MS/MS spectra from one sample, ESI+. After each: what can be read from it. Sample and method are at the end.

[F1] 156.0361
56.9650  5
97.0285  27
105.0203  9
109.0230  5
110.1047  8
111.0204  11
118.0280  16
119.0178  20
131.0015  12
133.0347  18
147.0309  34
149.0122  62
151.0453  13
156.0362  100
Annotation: No formula scored well. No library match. tR 137 s.

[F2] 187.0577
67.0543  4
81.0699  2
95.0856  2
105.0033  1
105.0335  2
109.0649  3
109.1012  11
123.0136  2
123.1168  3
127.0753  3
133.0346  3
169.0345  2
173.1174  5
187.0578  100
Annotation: Ion formula probably C6H12NaO5+. The call may need more than this one scan. tR 129 s.

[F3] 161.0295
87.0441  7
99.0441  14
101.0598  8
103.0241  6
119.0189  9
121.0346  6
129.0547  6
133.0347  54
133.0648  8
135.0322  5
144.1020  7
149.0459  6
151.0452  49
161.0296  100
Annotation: Losses from the precursor: CO to 133.0347, C2H2O to 119.0189. No formula scored well. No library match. tR 135 s.

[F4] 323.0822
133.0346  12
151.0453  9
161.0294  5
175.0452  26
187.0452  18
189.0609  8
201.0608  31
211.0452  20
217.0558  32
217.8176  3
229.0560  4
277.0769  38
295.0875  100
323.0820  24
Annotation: Losses from the precursor: CO to 295.0875, CH2O2 to 277.0769. No formula scored well. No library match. tR 131 s.

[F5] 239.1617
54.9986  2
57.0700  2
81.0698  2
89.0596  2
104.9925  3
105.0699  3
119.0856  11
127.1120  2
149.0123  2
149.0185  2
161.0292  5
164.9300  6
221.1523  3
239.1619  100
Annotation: Likely formula C12H24O3 ([M+Na]+, ion C12H24NaO3+). This ion alone may not settle the call. tR 133 s.
Peaks:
- m/z 57.0700 C4H9+ loss of C8H15NaO3
- m/z 81.0698 C6H9+ loss of C6H15NaO3
- m/z 105.0699 C8H9+ loss of C4H15NaO3
- m/z 119.0856 C9H11+ loss of C3H13NaO3
- m/z 127.1120 C8H15O+ loss of C4H9NaO2
- m/z 221.1523 C12H22NaO2+ loss of H2O
- m/z 239.1619 precursor

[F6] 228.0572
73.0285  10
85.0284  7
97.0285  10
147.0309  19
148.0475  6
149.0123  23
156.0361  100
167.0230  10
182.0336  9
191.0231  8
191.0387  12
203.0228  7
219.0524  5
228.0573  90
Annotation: No formula scored well. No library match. tR 133 s.

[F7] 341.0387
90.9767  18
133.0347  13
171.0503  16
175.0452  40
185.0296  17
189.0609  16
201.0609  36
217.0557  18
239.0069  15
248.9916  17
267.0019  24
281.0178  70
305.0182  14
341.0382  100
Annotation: Losses from the precursor: 2 H2O to 305.0182, C2H4O2 to 281.0178. No formula scored well. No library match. tR 134 s.

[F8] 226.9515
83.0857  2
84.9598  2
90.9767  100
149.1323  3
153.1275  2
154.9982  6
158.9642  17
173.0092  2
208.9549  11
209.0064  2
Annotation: Reads as salt cluster ion (C3HO4F3Na3+). tR 135 s.

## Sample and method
Listed for the study as a whole: Synechococcus, environmental samples
Acquired on: Q Exactive HF
Preparation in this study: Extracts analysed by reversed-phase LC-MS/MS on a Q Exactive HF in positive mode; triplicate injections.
Method: positive mode LC-MS/MS, Q Exactive HF
Data set: DOM Interlab-LCMS 2021 - Lab24
Repository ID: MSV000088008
